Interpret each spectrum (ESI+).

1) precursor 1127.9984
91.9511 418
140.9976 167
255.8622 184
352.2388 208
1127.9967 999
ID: Tentative composition C73H132NaO6+. This ion alone may not settle the call. Elutes at 1373 s. Collision energy 27.5.

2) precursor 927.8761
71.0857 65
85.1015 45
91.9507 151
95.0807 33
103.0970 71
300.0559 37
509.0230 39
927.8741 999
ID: Low-mass fragments fit 103.0970 C3H11N4+, 85.1015 C6H13+, 71.0857 C5H11+. Elutes at 1368 s. Collision energy 27.5.

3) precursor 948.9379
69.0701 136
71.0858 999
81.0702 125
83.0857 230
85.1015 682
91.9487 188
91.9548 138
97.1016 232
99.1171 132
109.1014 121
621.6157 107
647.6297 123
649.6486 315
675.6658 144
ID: Tentative composition C61H122NO5+. Estimated probability 0.58. Elutes at 1366 s. Collision energy 27.5.
Fragment ions: m/z 675.6658 C45H87O3+; m/z 649.6486 C43H85O3+; m/z 621.6157 C41H81O3+; m/z 109.1014 C8H13+; m/z 99.1171 C7H15+; m/z 97.1016 C7H13+; m/z 85.1015 C6H13+; m/z 83.0857 C6H11+; m/z 81.0702 C6H9+; m/z 71.0858 C5H11+; m/z 69.0701 C5H9+

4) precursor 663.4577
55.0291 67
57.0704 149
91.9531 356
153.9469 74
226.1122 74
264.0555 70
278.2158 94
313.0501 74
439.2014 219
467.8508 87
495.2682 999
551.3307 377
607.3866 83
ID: [M+H]+ of C42H63O4P, probably Tris(2,4-di-tert-butylphenyl)phosphate, CC(C)(C)c1ccc(OP(=O)(Oc2ccc(C(C)(C)C)cc2C(C)(C)C)Oc2ccc(C(C)(C)C)cc2C(C)(C)C)c(C(C)(C)C)c1. Estimated probability 0.74. Elutes at 1361 s. Collision energy 27.5.
Candidates for C42H63O4P [M+H]+, with the chance of each: Tris(2,4-di-tert-butylphenyl)phosphate, CC(C)(C)c1ccc(OP(=O)(Oc2ccc(C(C)(C)C)cc2C(C)(C)C)Oc2ccc(C(C)(C)C)cc2C(C)(C)C)c(C(C)(C)C)c1 0.74; tris(3,5-ditert-butylphenyl) phosphate, CC(C)(C)c1cc(OP(=O)(Oc2cc(C(C)(C)C)cc(C(C)(C)C)c2)Oc2cc(C(C)(C)C)cc(C(C)(C)C)c2)cc(C(C)(C)C)c1 0.04; other 0.22
Fragment ions: m/z 551.3307 C34H48O4P+; m/z 495.2682 C30H40O4P+; m/z 439.2014 C26H32O4P+; m/z 57.0704 C4H9+

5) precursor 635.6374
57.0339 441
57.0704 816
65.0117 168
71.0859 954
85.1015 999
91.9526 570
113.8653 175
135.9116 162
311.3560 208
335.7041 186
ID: Low-mass fragments fit 85.1015 C6H13+, 71.0859 C5H11+, 57.0704 C4H9+, 57.0339 C3H5O+. Ranked ion formulas (unconfirmed): C42H83O3+ 0.22. Elutes at 1358 s. Collision energy 27.5.

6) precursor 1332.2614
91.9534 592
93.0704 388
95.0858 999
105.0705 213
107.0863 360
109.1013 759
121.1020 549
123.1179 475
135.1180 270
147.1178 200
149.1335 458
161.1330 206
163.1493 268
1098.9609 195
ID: Low-mass fragments fit 163.1493 C12H19+, 161.1330 C12H17+, 149.1335 C11H17+, 147.1178 C11H15+, 135.1180 C10H15+, 123.1179 C9H15+, 121.1020 C9H13+, 109.1013 C8H13+, 107.0863 C8H11+, 105.0705 C8H9+, 95.0858 C7H11+, 93.0704 C7H9+. Elutes at 1358 s. Collision energy 27.5.

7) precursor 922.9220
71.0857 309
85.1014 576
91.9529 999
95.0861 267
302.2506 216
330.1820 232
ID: Low-mass fragments fit 95.0861 C7H11+, 85.1014 C6H13+, 71.0857 C5H11+. Elutes at 1375 s. Collision energy 27.5.

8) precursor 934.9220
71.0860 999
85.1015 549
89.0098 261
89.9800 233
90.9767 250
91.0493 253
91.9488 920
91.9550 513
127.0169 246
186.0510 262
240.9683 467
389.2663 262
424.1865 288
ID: Low-mass fragments fit 85.1015 C6H13+, 71.0860 C5H11+. Elutes at 1358 s. Collision energy 27.5.

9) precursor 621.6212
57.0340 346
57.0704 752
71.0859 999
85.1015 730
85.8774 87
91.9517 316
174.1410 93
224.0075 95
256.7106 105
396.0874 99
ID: Low-mass fragments fit 85.1015 C6H13+, 71.0859 C5H11+, 57.0704 C4H9+, 57.0340 C3H5O+. Ranked ion formulas (unconfirmed): C41H81O3+ 0.26. Elutes at 1371 s. Collision energy 27.5.

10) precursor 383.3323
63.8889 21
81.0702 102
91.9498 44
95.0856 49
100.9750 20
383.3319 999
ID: Tentative composition C27H43O+. Estimated probability 0.60. Elutes at 1373 s. Collision energy 27.5.
Candidates for C27H42O [M+H]+, with the chance of each: 3,5-cholestadien-7-one, CC(C)CCCC(C)C1CCC2C3C(=O)C=C4C=CCCC4(C)C3CCC12C 0.38; CC(C)CCCC(C)C1CCC2C3C(C=O)=C4C=CCCC4(C)C3CCC12C 0.04; other 0.58
Fragment ions: m/z 383.3319 C27H43O+ (precursor); m/z 95.0856 C7H11+; m/z 81.0702 C6H9+

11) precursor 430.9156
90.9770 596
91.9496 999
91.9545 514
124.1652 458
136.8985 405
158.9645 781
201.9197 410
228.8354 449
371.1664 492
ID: Likely inorganic or metal-containing ion. Estimated probability 0.80. Elutes at 1382 s. Collision energy 27.5.

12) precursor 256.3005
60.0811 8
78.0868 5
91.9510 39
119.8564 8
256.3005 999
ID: Tentative composition C17H38N+. Elutes at 1369 s. Collision energy 27.5.

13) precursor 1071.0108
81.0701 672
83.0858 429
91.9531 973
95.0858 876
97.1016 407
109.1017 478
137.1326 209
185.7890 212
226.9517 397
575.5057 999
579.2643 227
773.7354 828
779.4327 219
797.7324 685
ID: Low-mass fragments fit 137.1326 C10H17+, 109.1017 C8H13+, 97.1016 C7H13+, 95.0858 C7H11+, 83.0858 C6H11+, 81.0701 C6H9+. Elutes at 1369 s. Collision energy 27.5.

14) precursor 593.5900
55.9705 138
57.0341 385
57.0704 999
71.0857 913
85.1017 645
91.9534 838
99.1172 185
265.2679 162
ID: Low-mass fragments fit 99.1172 C7H15+, 85.1017 C6H13+, 71.0857 C5H11+, 57.0704 C4H9+, 57.0341 C3H5O+. Elutes at 1357 s. Collision energy 27.5.

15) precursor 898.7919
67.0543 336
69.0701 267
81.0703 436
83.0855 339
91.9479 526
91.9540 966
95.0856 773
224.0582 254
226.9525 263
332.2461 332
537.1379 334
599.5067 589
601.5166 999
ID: Ion formula C57H104NO6+; adduct and structure open. A better scan would help confirm this. Estimated probability 0.90. Elutes at 1363 s. Collision energy 27.5.
Fragment ions: m/z 601.5166 C39H69O4+; m/z 599.5067 C39H67O4+; m/z 332.2461 C17H34NO5+; m/z 95.0856 C7H11+; m/z 83.0855 C6H11+; m/z 81.0703 C6H9+; m/z 69.0701 C5H9+; m/z 67.0543 C5H7+

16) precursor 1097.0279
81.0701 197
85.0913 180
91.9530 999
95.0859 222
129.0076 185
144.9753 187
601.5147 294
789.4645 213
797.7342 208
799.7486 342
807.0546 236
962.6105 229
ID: Tentative composition C71H134NO6+. A better scan would help confirm this. Some main peaks are unassigned, so the spectrum may be mixed. Elutes at 1377 s. Collision energy 27.5.

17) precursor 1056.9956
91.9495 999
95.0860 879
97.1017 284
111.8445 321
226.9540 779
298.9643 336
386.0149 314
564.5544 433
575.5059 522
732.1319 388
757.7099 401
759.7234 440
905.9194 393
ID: Tentative composition C68H130NO6+. A better scan would help confirm this. Some main peaks are unassigned, so the spectrum may be mixed. Elutes at 1361 s. Collision energy 27.5.

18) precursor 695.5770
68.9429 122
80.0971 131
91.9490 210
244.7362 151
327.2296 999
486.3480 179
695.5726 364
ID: A weak lead: CE 20:4, C47H76O2, [M+Na]+. This ion alone may not settle the call. Estimated probability 0.62. Elutes at 1373 s. Collision energy 27.5.
Fragment ions: m/z 695.5726 C47H76NaO2+ (precursor); m/z 486.3480 C32H47NaO2+•; m/z 327.2296 C20H32NaO2+

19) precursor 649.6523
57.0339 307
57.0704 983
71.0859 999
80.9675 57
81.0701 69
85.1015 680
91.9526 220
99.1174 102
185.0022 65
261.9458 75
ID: Low-mass fragments fit 99.1174 C7H15+, 85.1015 C6H13+, 81.0701 C6H9+, 71.0859 C5H11+, 57.0704 C4H9+, 57.0339 C3H5O+. Ranked ion formulas (unconfirmed): C43H85O3+ 0.48. Elutes at 1371 s. Collision energy 27.5.

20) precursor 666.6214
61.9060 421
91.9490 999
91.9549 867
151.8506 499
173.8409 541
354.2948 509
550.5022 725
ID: Likely inorganic or metal-containing ion. Estimated probability 0.65. Elutes at 1366 s. Collision energy 27.5.

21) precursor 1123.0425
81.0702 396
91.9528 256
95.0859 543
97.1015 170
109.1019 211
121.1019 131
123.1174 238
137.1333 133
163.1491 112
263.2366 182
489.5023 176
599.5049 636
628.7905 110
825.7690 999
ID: Tentative composition C73H136NO6+. Elutes at 1371 s. Collision energy 27.5.
Fragment ions: m/z 825.7690 C55H101O4+; m/z 489.5023 C34H65O+; m/z 263.2366 C18H31O+; m/z 163.1491 C12H19+; m/z 137.1333 C10H17+; m/z 123.1174 C9H15+; m/z 121.1019 C9H13+; m/z 109.1019 C8H13+; m/z 97.1015 C7H13+; m/z 95.0859 C7H11+; m/z 81.0702 C6H9+

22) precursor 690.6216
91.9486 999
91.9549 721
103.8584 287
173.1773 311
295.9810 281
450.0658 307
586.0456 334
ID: Likely inorganic or metal-containing ion. Estimated probability 0.65. Elutes at 1371 s. Collision energy 27.5.

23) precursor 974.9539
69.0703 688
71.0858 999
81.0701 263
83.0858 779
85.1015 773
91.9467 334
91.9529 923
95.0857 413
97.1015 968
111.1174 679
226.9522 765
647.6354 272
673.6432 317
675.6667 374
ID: Low-mass fragments fit 111.1174 C8H15+, 97.1015 C7H13+, 95.0857 C7H11+, 85.1015 C6H13+, 83.0858 C6H11+, 81.0701 C6H9+, 71.0858 C5H11+, 69.0703 C5H9+. Elutes at 1361 s. Collision energy 27.5.

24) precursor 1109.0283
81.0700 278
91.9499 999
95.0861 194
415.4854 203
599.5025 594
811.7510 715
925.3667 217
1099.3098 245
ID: Low-mass fragments fit 95.0861 C7H11+, 81.0700 C6H9+. Elutes at 1364 s. Collision energy 27.5.

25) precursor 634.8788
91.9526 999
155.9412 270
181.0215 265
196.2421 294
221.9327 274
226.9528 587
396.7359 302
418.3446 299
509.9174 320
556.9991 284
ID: Likely inorganic or metal-containing ion. Estimated probability 0.65. Elutes at 1366 s. Collision energy 27.5.

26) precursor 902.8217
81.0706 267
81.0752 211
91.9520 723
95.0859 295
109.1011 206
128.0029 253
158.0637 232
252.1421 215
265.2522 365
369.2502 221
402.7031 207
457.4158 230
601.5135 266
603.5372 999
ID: Tentative composition C57H108NO6+. Estimated probability 0.71. Elutes at 1358 s. Collision energy 27.5.
Fragment ions: m/z 603.5372 C39H71O4+; m/z 369.2502 C20H35NO5+•; m/z 265.2522 C18H33O+; m/z 109.1011 C8H13+; m/z 95.0859 C7H11+; m/z 81.0706 C6H9+

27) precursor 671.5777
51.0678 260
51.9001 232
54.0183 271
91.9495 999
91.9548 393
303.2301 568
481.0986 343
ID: Likely inorganic or metal-containing ion. Estimated probability 0.80. Elutes at 1362 s. Collision energy 27.5.

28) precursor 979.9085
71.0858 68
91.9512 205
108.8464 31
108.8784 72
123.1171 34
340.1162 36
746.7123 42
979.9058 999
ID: Low-mass fragments fit 123.1171 C9H15+, 71.0858 C5H11+. Elutes at 1361 s. Collision energy 27.5.

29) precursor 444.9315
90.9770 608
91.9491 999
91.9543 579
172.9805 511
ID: Likely inorganic or metal-containing ion. Estimated probability 0.80. Elutes at 1379 s. Collision energy 27.5.

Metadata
Organism: Mus musculus
Acquired on: Thermo Q Exactive Orbitrap
Study design: Mice on different diets (control, high-fat diet, linoleic acid-enriched diet) were treated with dimethyl fumarate or vehicle in an EAE model of multiple sclerosis. Plasma lipidomics tests how diet changes the response to dimethyl fumarate.
Medium: high-fat diet
Material: blood plasma
Treatment: dimethyl fumarate
This injection: diet: HFD; sample source: Plasma
Dataset: Diet modulates the protective effects of dimethyl fumarate mediated by the immunometabolic neutrophil receptor HCA2 - Lipidomics
